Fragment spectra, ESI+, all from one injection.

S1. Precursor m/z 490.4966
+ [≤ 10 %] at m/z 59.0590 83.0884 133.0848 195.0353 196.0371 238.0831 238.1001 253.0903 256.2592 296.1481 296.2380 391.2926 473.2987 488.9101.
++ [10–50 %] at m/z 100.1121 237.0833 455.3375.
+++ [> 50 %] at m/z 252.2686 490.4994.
Fragments with one fitting formula: 100.1121 C6H14N+. Candidate ion formulas, none certain: C33H64NO+, score 0.11. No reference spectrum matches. It comes off at 600 s.

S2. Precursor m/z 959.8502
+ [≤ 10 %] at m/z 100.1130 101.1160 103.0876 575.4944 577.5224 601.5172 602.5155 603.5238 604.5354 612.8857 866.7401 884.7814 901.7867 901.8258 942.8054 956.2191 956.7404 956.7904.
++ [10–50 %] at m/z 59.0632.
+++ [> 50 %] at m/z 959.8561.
Fragments with one fitting formula: 103.0876 C4H11N2O+, 100.1130 C6H14N+. Formula: undetermined. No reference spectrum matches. It comes off at 630 s.

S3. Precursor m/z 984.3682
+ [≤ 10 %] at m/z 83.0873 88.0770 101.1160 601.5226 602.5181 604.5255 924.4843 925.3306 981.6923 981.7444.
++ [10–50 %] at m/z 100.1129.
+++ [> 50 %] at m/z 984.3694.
Fragments with one fitting formula: 100.1129 C6H14N+, 88.0770 C4H10NO+. Formula: undetermined. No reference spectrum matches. It comes off at 630 s.

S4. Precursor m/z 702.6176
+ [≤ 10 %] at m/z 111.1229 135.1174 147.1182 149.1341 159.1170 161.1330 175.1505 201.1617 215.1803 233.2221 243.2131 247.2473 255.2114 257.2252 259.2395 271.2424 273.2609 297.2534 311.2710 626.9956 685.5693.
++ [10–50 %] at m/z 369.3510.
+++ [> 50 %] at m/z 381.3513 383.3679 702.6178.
[M+NH4]+ of C48H76O2; a weak lead is SE 28:1/20:5, CCC=CCC=CCC=CCC=CCC=CCCCC(=O)OC1CCC2(C)C(=CCC3C2CCC2(C)C(C(C)CCC(C)C(C)C)CCC32)C1 or something close to it. (p = 0.55). It comes off at 633 s.
Fragment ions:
- 147.1182: C11H15+
- 161.1330: C12H17+
- 215.1803: C16H23+
- 369.3510: C27H45+
- 381.3513: C28H45+
- 383.3679: C28H47+
- 702.6178: precursor
Ranked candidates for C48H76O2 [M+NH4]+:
- SE 28:1/20:5, CCC=CCC=CCC=CCC=CCC=CCCCC(=O)OC1CCC2(C)C(=CCC3C2CCC2(C)C(C(C)CCC(C)C(C)C)CCC32)C1 0.55
- something else 0.45

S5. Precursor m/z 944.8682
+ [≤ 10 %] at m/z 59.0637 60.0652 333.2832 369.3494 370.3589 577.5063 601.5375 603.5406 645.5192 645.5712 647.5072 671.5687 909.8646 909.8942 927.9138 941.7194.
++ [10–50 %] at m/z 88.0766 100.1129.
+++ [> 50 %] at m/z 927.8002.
Fragments with one fitting formula: 100.1129 C6H14N+, 88.0766 C4H10NO+. Formula: undetermined. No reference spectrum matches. It comes off at 634 s.

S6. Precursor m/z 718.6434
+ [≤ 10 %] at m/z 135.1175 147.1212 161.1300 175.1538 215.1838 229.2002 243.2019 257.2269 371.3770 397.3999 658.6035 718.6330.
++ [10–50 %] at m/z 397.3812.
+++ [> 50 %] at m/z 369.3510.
Formula: undetermined. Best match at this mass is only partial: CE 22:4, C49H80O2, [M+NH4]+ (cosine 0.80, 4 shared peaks). It comes off at 657 s.

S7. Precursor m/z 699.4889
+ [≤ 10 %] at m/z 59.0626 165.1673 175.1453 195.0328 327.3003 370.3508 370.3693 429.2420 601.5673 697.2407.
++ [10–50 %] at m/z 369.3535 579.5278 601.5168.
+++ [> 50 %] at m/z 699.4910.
Likely the lipid PA 34:0 (C37H73O8P, [M+Na]+). (p = 0.80). It comes off at 670 s.
Fragment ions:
- 369.3535: C27H45+
- 429.2420: C20H39NaO6P+
- 601.5168: C37H70NaO4+ loss of H3PO4
- 699.4910: precursor

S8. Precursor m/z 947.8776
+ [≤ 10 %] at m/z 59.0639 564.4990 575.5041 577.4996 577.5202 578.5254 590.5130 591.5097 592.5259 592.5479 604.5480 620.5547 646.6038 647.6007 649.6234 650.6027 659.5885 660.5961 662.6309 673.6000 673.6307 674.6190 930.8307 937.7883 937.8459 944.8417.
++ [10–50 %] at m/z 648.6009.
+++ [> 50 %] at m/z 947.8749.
Tentative composition C60H116NO6+. The selected precursor is its M+1 isotope peak. (p = 0.81). It comes off at 670 s.

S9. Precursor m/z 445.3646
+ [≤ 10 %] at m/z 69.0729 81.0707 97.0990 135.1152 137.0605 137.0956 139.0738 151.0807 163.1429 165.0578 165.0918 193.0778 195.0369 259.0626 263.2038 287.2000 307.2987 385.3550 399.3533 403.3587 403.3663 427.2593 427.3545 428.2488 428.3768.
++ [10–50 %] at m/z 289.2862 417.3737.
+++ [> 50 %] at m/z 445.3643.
Mass differences fit H2O to 427.3545, CO to 417.3737. Fragments with one fitting formula: 81.0707 C6H9+. Formula: undetermined. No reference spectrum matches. It comes off at 680 s.

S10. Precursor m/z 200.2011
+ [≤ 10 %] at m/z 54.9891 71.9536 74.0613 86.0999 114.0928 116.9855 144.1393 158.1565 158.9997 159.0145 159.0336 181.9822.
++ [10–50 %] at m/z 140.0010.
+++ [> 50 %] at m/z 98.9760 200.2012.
Tentative composition C12H26NO+. The call may need more than this one scan. Much of the strong signal is not assigned to this ion. It comes off at 687 s.

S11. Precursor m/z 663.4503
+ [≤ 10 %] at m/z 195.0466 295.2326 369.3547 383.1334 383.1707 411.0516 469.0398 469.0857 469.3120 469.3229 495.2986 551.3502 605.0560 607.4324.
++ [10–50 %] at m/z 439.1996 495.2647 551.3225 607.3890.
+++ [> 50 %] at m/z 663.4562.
Tentative composition C42H64O4P+. The call may need more than this one scan. (p = 0.66). It comes off at 690 s.
Fragment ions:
- 369.3547: C27H45+
- 495.2647: C30H40O4P+
- 607.3890: C38H56O4P+ loss of C4H8
- 607.4324: C39H60O3P+ loss of C3H4O
- 663.4562: precursor
Ranked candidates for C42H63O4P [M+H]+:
- Tris(2,4-di-tert-butylphenyl)phosphate, CC(C)(C)c1ccc(OP(=O)(Oc2ccc(C(C)(C)C)cc2C(C)(C)C)Oc2ccc(C(C)(C)C)cc2C(C)(C)C)c(C(C)(C)C)c1 0.28
- something else 0.72

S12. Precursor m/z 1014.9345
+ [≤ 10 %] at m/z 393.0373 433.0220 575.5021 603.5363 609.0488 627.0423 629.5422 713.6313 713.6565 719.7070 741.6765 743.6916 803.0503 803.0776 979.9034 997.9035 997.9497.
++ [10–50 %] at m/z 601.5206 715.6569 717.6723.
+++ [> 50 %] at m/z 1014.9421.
Tentative composition C65H124NO6+. It comes off at 706 s.

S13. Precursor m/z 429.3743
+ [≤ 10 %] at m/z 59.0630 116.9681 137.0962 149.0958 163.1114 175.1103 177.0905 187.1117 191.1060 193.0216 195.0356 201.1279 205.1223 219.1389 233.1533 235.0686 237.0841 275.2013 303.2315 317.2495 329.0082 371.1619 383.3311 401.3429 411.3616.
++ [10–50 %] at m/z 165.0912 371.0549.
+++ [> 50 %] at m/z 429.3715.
Ion C29H49O2+, likely [M+H]+ of C29H48O2; structure open. Class: Prenol lipids. (p = 0.83). It comes off at 723 s.
Fragment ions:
- 137.0962: C9H13O+
- 149.0958: C10H13O+
- 163.1114: C11H15O+
- 165.0912: C10H13O2+
- 177.0905: C11H13O2+
- 191.1060: C12H15O2+
- 201.1279: C14H17O+
- 205.1223: C13H17O2+
- 219.1389: C14H19O2+
- 233.1533: C15H21O2+
- 275.2013: C18H27O2+
- 303.2315: C20H31O2+
- 383.3311: C27H43O+ loss of C2H6O
- 401.3429: C27H45O2+ loss of C2H4
- 411.3616: C29H47O+ loss of H2O
- 429.3715: precursor
Ranked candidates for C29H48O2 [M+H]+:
- Cc1c(C)c2c(c(C)c1O)CCC(C)(C=CCC(C)CCCC(C)CCCC(C)C)O2 0.25
- C=C(C)C(CCC(C)CCCC(C)C)CCC1(C)CCc2c(C)c(O)c(C)c(C)c2O1 0.03
- something else 0.72

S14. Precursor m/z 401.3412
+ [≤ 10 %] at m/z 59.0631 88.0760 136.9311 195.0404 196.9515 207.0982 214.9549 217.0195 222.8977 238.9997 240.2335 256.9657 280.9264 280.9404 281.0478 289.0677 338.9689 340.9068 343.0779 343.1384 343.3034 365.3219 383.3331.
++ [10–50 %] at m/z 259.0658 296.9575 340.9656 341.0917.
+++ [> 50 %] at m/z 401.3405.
Tentative composition C27H45O2+. This scan alone may not settle the call. It comes off at 845 s.

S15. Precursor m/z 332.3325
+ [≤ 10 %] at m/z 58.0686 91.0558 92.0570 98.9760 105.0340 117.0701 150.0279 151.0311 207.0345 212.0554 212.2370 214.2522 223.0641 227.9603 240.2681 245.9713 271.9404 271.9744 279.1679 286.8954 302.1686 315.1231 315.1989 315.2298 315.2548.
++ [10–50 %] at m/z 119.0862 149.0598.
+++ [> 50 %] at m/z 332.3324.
The ion is C23H42N+. It comes off at 905 s.

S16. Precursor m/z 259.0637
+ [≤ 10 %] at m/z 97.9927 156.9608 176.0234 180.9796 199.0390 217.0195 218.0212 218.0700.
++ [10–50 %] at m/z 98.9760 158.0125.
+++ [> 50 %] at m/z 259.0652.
Reads as iron adduct ion (FeC13H17NO+). (p = 0.67). It comes off at 907 s.

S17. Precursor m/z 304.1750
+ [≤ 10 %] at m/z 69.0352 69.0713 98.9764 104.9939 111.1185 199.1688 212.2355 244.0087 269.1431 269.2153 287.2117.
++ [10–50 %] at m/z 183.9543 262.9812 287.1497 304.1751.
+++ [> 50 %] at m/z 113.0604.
Tentative composition C14H26NO6+. The call may need more than this one scan. (p = 0.78). It comes off at 908 s.
Fragment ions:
- 113.0604: C6H9O2+
- 199.1688: C12H23O2+
- 287.1497: C14H23O6+ loss of NH3
- 304.1751: precursor

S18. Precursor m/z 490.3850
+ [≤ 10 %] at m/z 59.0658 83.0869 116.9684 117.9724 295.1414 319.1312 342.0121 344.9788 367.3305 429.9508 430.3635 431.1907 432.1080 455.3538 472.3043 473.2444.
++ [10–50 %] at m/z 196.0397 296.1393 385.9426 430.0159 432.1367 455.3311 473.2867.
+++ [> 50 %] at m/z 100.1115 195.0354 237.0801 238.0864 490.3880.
Fragments with one fitting formula: 100.1115 C6H14N+, 83.0869 C6H11+. Formula: undetermined. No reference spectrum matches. It comes off at 912 s.

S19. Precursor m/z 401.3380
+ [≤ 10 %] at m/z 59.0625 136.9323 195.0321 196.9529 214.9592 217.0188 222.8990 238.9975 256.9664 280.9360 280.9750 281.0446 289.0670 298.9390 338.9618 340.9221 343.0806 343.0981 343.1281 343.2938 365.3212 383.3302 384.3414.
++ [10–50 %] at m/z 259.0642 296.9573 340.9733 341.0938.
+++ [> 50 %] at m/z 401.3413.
Mass differences fit H2O to 383.3302. Formula: undetermined. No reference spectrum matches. It comes off at 966 s.

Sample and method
Organism: Homo sapiens
Method: QTOF positive mode
Clinical group: treatment-resistant depression
Material: blood plasma
Time: baseline before first ECT
Treatment: electroconvulsive therapy
Project: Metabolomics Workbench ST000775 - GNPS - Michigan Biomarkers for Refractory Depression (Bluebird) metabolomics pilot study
